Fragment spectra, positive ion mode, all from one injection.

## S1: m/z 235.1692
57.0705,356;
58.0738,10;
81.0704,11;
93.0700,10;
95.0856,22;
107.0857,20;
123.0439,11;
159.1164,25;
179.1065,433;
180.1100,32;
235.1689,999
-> By mass alone: 159.1164 C12H15+, 95.0856 C7H11+. It comes off at 5.6 min.

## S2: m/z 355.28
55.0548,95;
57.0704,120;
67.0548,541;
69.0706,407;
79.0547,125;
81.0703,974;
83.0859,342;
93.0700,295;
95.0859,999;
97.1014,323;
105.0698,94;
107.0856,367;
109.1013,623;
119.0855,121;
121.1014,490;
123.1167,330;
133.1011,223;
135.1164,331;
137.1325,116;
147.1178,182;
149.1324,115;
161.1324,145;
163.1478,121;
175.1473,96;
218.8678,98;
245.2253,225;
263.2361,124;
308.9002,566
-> By mass alone: 149.1324 C11H17+, 137.1325 C10H17+, 123.1167 C9H15+, 119.0855 C9H11+, 109.1013 C8H13+, 107.0856 C8H11+, 105.0698 C8H9+, 97.1014 C7H13+, 95.0859 C7H11+, 93.0700 C7H9+, 83.0859 C6H11+, 81.0703 C6H9+, 79.0547 C6H7+, 67.0548 C5H7+, 57.0704 C4H9+, 55.0548 C4H7+. It comes off at 5.7 min.

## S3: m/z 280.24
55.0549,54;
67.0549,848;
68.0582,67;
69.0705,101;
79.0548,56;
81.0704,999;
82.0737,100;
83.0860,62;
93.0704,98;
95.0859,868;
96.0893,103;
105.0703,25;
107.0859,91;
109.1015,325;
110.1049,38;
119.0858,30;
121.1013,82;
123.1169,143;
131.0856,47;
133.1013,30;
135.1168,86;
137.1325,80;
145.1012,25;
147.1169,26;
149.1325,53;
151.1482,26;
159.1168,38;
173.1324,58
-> By mass alone: 149.1325 C11H17+, 137.1325 C10H17+, 123.1169 C9H15+, 109.1015 C8H13+, 107.0859 C8H11+, 95.0859 C7H11+, 93.0704 C7H9+, 83.0860 C6H11+, 81.0704 C6H9+, 79.0548 C6H7+, 69.0705 C5H9+. It comes off at 5.7 min.

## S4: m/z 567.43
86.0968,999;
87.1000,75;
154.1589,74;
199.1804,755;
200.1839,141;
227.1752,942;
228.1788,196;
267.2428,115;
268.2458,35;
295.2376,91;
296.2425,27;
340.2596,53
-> [M+H]+ of C30H55N5O5; a weak lead is Viscumamide, CCC(C)C1NC(=O)C(CC(C)C)NC(=O)C(C(C)CC)NC(=O)C(CC(C)C)NC(=O)C(CC(C)C)NC1=O or something close to it. The selected precursor is its M+1 isotope peak. Estimated probability 0.50. It comes off at 5.7 min.

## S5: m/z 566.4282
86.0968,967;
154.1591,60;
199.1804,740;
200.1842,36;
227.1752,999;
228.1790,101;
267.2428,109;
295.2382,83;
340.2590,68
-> By mass alone: 154.1591 C10H20N+, 86.0968 C5H12N+. Often a marker: 86.0968 (leucine or isoleucine immonium); isomers are possible. It comes off at 5.8 min.

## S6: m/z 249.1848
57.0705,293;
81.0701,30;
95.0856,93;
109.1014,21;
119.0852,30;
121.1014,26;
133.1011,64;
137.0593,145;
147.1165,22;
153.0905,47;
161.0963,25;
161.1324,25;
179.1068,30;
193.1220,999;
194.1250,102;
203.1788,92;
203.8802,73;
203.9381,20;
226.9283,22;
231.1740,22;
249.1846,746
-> By mass alone: 95.0856 C7H11+. It comes off at 5.6 min.

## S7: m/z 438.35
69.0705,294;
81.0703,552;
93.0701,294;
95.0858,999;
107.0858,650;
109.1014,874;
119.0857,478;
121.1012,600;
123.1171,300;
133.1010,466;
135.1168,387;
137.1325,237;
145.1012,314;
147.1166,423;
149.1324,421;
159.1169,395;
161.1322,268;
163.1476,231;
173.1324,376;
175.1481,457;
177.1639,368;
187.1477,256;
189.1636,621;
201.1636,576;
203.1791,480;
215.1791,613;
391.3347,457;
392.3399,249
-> By mass alone: 173.1324 C13H17+, 161.1322 C12H17+, 159.1169 C12H15+, 149.1324 C11H17+, 147.1166 C11H15+, 145.1012 C11H13+, 137.1325 C10H17+, 123.1171 C9H15+, 119.0857 C9H11+, 109.1014 C8H13+, 107.0858 C8H11+, 95.0858 C7H11+, 93.0701 C7H9+, 81.0703 C6H9+. It comes off at 5.7 min.

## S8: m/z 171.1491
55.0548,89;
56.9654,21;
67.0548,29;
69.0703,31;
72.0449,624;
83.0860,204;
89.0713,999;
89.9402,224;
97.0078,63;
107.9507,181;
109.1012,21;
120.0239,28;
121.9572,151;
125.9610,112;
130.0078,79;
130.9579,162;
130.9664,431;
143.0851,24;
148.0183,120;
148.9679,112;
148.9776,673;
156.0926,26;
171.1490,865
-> By mass alone: 89.0713 C3H9N2O+, 83.0860 C6H11+, 72.0449 C3H6NO+, 55.0548 C4H7+. It comes off at 5.6 min.

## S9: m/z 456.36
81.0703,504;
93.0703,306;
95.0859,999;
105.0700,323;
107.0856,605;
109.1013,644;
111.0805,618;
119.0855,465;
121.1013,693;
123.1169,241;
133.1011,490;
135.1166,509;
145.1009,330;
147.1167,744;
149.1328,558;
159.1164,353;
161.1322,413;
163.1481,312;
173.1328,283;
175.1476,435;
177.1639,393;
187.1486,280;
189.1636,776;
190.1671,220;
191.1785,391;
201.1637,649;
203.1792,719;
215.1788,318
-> By mass alone: 173.1328 C13H17+, 163.1481 C12H19+, 161.1322 C12H17+, 159.1164 C12H15+, 149.1328 C11H17+, 147.1167 C11H15+, 145.1009 C11H13+, 123.1169 C9H15+, 119.0855 C9H11+, 111.0805 C7H11O+, 109.1013 C8H13+, 107.0856 C8H11+, 105.0700 C8H9+, 95.0859 C7H11+, 93.0703 C7H9+, 81.0703 C6H9+. It comes off at 5.7 min.

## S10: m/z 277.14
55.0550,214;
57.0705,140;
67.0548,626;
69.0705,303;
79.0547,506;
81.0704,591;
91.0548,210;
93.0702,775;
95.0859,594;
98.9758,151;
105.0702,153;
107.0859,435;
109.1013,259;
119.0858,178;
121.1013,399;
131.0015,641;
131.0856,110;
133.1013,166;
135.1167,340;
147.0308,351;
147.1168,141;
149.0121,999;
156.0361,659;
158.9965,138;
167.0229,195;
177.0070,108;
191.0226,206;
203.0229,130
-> By mass alone: 147.1168 C11H15+, 119.0858 C9H11+, 109.1013 C8H13+, 107.0859 C8H11+, 105.0702 C8H9+, 95.0859 C7H11+, 93.0702 C7H9+, 91.0548 C7H7+, 81.0704 C6H9+, 79.0547 C6H7+, 69.0705 C5H9+, 67.0548 C5H7+. Often a marker: 91.0548 (benzyl or tropylium); isomers are possible. It comes off at 5.8 min.

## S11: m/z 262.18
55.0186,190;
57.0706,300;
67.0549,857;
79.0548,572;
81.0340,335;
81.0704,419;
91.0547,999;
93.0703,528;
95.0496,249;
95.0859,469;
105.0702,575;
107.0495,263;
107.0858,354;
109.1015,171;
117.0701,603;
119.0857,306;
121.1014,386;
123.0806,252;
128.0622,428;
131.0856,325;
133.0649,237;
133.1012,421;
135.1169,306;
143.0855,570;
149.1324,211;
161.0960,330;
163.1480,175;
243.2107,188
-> By mass alone: 163.1480 C12H19+, 149.1324 C11H17+, 143.0855 C11H11+, 131.0856 C10H11+, 123.0806 C8H11O+, 119.0857 C9H11+, 117.0701 C9H9+, 109.1015 C8H13+, 107.0858 C8H11+, 107.0495 C7H7O+, 105.0702 C8H9+, 95.0859 C7H11+, 95.0496 C6H7O+, 93.0703 C7H9+, 91.0547 C7H7+, 81.0704 C6H9+, 81.0340 C5H5O+, 79.0548 C6H7+. Often a marker: 91.0547 (benzyl or tropylium); isomers are possible. It comes off at 5.8 min.

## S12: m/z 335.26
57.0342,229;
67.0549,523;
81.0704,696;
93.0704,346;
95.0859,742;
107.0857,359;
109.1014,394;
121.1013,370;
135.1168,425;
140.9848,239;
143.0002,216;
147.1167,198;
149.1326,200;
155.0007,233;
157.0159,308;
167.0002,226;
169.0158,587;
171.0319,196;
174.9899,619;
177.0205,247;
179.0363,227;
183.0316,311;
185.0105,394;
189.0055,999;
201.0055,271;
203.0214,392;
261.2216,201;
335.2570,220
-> By mass alone: 149.1326 C11H17+, 109.1014 C8H13+, 107.0857 C8H11+, 95.0859 C7H11+, 93.0704 C7H9+, 81.0704 C6H9+. It comes off at 5.8 min.

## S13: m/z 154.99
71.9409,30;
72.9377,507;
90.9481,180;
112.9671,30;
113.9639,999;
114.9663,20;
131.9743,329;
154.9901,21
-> Reads as inorganic or metal-containing ion. Estimated probability 0.80. It comes off at 5.8 min.

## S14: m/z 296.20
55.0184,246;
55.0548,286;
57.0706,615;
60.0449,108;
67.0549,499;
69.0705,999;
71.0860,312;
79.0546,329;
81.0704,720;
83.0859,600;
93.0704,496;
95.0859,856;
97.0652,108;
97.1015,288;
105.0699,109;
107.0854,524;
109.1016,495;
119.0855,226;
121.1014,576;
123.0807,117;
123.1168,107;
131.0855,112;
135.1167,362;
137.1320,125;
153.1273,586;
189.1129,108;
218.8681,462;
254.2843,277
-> By mass alone: 153.1273 C10H17O+, 131.0855 C10H11+, 123.1168 C9H15+, 123.0807 C8H11O+, 119.0855 C9H11+, 109.1016 C8H13+, 107.0854 C8H11+, 105.0699 C8H9+, 97.1015 C7H13+, 97.0652 C6H9O+, 95.0859 C7H11+, 93.0704 C7H9+, 83.0859 C6H11+, 81.0704 C6H9+, 79.0546 C6H7+, 71.0860 C5H11+, 69.0705 C5H9+, 60.0449 C2H6NO+, 55.0548 C4H7+, 55.0184 C3H3O+. It comes off at 5.8 min.

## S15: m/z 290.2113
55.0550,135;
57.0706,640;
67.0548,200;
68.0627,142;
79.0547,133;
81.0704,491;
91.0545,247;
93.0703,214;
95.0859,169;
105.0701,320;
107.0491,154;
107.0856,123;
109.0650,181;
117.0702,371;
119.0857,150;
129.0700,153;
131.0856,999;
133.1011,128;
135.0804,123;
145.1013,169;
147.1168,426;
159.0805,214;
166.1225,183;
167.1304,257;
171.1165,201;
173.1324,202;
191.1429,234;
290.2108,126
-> By mass alone: 173.1324 C13H17+, 171.1165 C13H15+, 166.1225 C10H16NO+, 147.1168 C11H15+, 145.1013 C11H13+, 135.0804 C9H11O+, 131.0856 C10H11+, 129.0700 C10H9+, 119.0857 C9H11+, 117.0702 C9H9+, 109.0650 C7H9O+, 107.0856 C8H11+, 107.0491 C7H7O+, 105.0701 C8H9+, 95.0859 C7H11+, 93.0703 C7H9+, 91.0545 C7H7+, 81.0704 C6H9+, 79.0547 C6H7+, 67.0548 C5H7+. Often a marker: 91.0545 (benzyl or tropylium); isomers are possible. It comes off at 5.8 min.

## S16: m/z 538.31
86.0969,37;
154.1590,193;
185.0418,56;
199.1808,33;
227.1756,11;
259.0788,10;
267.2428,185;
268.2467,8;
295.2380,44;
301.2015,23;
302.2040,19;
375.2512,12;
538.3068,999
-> By mass alone: 154.1590 C10H20N+, 86.0969 C5H12N+. Often a marker: 86.0969 (leucine or isoleucine immonium); isomers are possible. It comes off at 5.7 min.

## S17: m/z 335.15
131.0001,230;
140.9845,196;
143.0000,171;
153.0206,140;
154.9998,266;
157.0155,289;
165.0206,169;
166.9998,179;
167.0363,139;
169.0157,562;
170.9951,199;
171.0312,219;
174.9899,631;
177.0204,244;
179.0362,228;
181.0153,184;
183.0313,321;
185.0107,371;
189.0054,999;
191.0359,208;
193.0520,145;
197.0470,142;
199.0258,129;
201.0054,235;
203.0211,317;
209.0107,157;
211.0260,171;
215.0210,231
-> Likely nickel adduct ion: NiC16H27N3O+. Estimated probability 0.84. It comes off at 5.7 min.

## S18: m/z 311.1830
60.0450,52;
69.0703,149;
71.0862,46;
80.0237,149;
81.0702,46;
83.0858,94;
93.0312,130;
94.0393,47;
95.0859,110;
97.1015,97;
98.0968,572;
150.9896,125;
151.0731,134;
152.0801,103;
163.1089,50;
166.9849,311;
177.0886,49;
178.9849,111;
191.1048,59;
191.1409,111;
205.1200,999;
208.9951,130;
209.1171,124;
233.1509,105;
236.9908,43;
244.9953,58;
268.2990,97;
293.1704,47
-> By mass alone: 98.0968 C6H12N+, 97.1015 C7H13+, 95.0859 C7H11+, 83.0858 C6H11+, 69.0703 C5H9+. It comes off at 5.7 min.

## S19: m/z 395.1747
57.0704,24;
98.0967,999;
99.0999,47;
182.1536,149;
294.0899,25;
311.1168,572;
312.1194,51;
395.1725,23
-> By mass alone: 98.0967 C6H12N+. It comes off at 5.6 min.

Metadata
Organism or sample type: Euphorbiaceae
Mass spectrometer: Q-Exactive Plus
Preparation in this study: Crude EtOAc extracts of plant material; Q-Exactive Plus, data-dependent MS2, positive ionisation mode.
Setting: New Caledonia
Material: plant crude extract
Extract: ethyl acetate
Method: Q-Exactive Plus, ddMS2, positive mode
Data set: New Caledonian Euphorbiaceae part1
Keywords: euphorbiaceae, new-caledonia
MassIVE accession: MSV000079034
